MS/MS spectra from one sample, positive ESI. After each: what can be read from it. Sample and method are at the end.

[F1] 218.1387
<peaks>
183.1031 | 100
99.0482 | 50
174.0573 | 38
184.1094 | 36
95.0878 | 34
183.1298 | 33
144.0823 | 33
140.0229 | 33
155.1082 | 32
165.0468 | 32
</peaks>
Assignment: The ion is C10H20NO4+. Some main peaks are unassigned, so the spectrum may be mixed. Eluted at 134 s.

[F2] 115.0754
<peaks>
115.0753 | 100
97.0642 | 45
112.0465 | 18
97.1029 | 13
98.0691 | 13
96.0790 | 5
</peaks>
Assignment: C6H11O2+; most likely C6H10O2 as [M+H]+. No structure assigned. Eluted at 141 s.

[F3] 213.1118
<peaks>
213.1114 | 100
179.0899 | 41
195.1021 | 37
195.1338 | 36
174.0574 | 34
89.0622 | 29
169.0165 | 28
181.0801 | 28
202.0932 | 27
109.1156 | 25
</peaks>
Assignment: Best ion formula, uncertain: C11H17O4+. Some main peaks are unassigned, so the spectrum may be mixed. Eluted at 138 s.

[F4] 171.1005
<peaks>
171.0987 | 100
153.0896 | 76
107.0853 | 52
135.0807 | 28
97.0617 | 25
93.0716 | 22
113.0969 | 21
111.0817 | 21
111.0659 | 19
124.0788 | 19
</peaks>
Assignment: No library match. No confident formula. Neutral losses: H2O to 153.0896, CH2O2 + H2O to 107.0853. Fragments with one fitting formula: 113.0969 C7H13O+, 107.0853 C8H11+. Eluted at 141 s.

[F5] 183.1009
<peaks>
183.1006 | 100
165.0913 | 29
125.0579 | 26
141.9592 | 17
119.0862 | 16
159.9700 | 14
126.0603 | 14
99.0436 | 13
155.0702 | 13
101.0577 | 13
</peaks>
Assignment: Best ion formula, uncertain: C10H15O3+. Eluted at 138 s.

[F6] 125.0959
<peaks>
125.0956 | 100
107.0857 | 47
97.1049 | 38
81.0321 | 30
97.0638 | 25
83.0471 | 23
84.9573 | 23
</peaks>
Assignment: C8H13O+; most likely C8H12O as [M+H]+. No structure assigned. Eluted at 131 s.

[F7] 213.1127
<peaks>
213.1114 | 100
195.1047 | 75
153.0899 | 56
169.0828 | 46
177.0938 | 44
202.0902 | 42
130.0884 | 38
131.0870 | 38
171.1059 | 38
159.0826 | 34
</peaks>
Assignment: Best ion formula, uncertain: C11H17O4+. Some main peaks are unassigned, so the spectrum may be mixed. Eluted at 142 s.

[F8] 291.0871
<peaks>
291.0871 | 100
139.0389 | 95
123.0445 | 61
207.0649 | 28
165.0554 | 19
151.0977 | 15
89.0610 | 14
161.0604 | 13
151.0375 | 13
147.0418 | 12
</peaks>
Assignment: [M+H]+ of C15H14O6; a weak lead is epicatechin, Oc1cc(O)c2c(c1)OC(c1ccc(O)c(O)c1)C(O)C2 or something close to it. Class: Flavonoids. Estimated probability 0.52. Eluted at 136 s.
Annotated peaks: 291.0871 = C15H15O6+ precursor | 207.0649 = C11H11O4+ (loss of C4H4O2) | 165.0554 = C9H9O3+ | 161.0604 = C10H9O2+ | 139.0389 = C7H7O3+ | 123.0445 = C7H7O2+
Ranked candidates for C15H14O6 [M+H]+: epicatechin, Oc1cc(O)c2c(c1)OC(c1ccc(O)c(O)c1)C(O)C2 0.32 | 2-(2,3-dihydroxyphenyl)-3,4-dihydro-2H-chromene-3,5,7-triol, Oc1cc(O)c2c(c1)OC(c1cccc(O)c1O)C(O)C2 0.07 | not listed 0.61

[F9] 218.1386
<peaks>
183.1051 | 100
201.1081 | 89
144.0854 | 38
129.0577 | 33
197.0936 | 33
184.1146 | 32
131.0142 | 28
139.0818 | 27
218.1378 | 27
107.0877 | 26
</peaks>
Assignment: The ion is C10H20NO4+. Some main peaks are unassigned, so the spectrum may be mixed. Eluted at 141 s.

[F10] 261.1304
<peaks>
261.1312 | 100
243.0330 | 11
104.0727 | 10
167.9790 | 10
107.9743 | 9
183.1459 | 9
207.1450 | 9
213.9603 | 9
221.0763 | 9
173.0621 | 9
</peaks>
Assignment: Best ion formula, uncertain: C10H22NaO6+. This ion alone may not settle the call. Eluted at 131 s.

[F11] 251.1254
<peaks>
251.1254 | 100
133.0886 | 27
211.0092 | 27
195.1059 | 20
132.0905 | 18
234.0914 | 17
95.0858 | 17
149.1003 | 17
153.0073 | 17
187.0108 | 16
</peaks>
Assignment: Best ion formula, uncertain: C12H20NaO4+. A better scan would help confirm this. Some main peaks are unassigned, so the spectrum may be mixed. Eluted at 129 s.

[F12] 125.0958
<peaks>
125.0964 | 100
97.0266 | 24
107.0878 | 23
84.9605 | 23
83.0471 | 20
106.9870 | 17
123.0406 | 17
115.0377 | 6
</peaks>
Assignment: Best ion formula, uncertain: C8H13O+. Eluted at 132 s.

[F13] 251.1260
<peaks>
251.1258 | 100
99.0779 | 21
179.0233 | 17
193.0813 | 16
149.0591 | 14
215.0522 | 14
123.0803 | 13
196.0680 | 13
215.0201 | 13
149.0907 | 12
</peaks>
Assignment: Best ion formula, uncertain: C12H20NaO4+. A better scan would help confirm this. Some main peaks are unassigned, so the spectrum may be mixed. Eluted at 131 s.

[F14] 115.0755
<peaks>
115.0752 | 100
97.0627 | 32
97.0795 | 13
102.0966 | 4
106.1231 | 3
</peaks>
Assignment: C6H11O2+; most likely C6H10O2 as [M+H]+. No structure assigned. Eluted at 138 s.

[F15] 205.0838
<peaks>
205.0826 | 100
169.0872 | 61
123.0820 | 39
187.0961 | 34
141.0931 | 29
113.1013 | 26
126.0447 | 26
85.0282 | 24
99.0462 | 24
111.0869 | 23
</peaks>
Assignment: Best ion formula, uncertain: C10H14NaO3+. Some main peaks are unassigned, so the spectrum may be mixed. Eluted at 139 s.

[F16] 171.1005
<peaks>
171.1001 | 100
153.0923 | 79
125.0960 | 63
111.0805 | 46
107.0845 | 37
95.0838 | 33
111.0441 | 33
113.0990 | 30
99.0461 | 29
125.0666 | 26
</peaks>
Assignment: The ion is C9H15O3+. A better scan would help confirm this. Some main peaks are unassigned, so the spectrum may be mixed. Eluted at 142 s.

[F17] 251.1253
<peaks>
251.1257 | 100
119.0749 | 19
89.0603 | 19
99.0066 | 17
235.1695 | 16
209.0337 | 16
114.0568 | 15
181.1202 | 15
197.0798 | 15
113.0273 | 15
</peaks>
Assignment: Best ion formula, uncertain: C12H20NaO4+. A better scan would help confirm this. Some main peaks are unassigned, so the spectrum may be mixed. Eluted at 134 s.

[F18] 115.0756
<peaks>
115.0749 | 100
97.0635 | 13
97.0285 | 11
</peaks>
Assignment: The ion is C6H11O2+. A better scan would help confirm this. Eluted at 140 s.

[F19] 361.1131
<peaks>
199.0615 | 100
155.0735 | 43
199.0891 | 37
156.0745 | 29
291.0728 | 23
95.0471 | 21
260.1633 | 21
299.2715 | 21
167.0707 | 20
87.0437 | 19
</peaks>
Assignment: Best ion formula, uncertain: C15H21O10+. A better scan would help confirm this. Some main peaks are unassigned, so the spectrum may be mixed. Eluted at 138 s.

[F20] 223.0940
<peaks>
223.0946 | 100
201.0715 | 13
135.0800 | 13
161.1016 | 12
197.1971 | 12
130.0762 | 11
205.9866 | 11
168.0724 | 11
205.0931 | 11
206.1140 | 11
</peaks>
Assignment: Best ion formula, uncertain: C10H16NaO4+. A better scan would help confirm this. Eluted at 136 s.

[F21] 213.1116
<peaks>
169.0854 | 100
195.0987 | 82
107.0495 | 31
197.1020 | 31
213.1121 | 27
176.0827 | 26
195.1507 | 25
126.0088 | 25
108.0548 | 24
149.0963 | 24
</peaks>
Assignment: Best ion formula, uncertain: C11H17O4+. Some main peaks are unassigned, so the spectrum may be mixed. Eluted at 141 s.

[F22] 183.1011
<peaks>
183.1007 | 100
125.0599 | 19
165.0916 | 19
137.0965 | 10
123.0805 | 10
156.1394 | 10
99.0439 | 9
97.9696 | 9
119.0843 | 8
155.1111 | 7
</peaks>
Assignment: The ion is C10H15O3+. Eluted at 139 s.

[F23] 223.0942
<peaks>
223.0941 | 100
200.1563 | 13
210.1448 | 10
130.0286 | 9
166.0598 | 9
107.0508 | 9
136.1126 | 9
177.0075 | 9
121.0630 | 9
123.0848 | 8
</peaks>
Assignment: Best ion formula, uncertain: C10H16NaO4+. Eluted at 135 s.

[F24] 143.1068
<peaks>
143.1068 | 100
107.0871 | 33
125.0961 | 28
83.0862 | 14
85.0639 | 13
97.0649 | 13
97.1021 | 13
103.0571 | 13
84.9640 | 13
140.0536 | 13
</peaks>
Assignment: The ion is C8H15O2+. Eluted at 135 s.

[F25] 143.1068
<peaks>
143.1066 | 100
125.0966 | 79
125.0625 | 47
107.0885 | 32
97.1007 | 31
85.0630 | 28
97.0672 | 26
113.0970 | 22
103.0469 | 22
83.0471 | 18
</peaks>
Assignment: The ion is C8H15O2+. A better scan would help confirm this. Eluted at 134 s.

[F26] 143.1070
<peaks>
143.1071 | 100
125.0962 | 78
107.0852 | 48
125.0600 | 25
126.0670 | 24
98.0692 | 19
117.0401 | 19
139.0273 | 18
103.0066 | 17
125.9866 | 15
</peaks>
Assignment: The ion is C8H15O2+. Eluted at 131 s.

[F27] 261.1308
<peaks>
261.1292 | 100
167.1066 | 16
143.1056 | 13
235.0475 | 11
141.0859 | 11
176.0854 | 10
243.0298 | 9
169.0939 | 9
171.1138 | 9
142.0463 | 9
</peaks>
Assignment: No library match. No confident formula. Eluted at 130 s.

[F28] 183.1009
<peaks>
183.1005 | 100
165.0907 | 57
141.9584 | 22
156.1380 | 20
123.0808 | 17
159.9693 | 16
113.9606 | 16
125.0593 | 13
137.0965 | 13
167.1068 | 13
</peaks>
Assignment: Best ion formula, uncertain: C10H15O3+. Eluted at 136 s.

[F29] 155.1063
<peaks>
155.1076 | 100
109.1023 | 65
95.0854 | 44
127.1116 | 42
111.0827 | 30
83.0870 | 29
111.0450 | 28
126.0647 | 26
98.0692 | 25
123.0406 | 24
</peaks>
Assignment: The ion is C9H15O2+. Eluted at 131 s.

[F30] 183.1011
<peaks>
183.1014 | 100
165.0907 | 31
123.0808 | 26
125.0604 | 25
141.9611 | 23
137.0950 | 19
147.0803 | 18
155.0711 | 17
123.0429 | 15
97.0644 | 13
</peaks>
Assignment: The ion is C10H15O3+. Eluted at 141 s.

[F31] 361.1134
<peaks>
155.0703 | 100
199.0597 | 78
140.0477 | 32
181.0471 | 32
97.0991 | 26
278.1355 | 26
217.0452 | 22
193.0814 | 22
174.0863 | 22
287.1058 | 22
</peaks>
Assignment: The ion is C15H21O10+. A better scan would help confirm this. Some main peaks are unassigned, so the spectrum may be mixed. Eluted at 137 s.

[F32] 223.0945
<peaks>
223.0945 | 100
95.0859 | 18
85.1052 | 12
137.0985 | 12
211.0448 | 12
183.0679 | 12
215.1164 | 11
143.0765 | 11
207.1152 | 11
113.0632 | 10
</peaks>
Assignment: Best ion formula, uncertain: C10H16NaO4+. A better scan would help confirm this. Eluted at 134 s.

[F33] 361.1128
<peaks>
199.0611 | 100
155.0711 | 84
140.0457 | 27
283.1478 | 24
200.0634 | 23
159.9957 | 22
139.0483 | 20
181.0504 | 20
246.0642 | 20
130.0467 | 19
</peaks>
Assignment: Best ion formula, uncertain: C15H21O10+. A better scan would help confirm this. Eluted at 134 s.

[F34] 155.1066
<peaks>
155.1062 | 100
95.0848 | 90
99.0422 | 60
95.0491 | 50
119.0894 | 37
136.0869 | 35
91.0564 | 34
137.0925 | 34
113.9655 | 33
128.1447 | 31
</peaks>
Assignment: The ion is C9H15O2+. Eluted at 128 s.

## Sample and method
Listed for the study as a whole: Homo sapiens, environmental samples
Mass spectrometer: maXis
Preparation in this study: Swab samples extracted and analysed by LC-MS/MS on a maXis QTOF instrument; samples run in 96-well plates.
Study design: Untargeted MS/MS of swabs from human skin (hand) and from surfaces in their homes (walls and floors of living room, bedroom, kitchen, bathroom) in Amazon cities. The design allows comparing body skin with house surfaces and surfaces between rooms and cities.
Material: house wall surface
Project: Amazon skin and environmental samples
Accession: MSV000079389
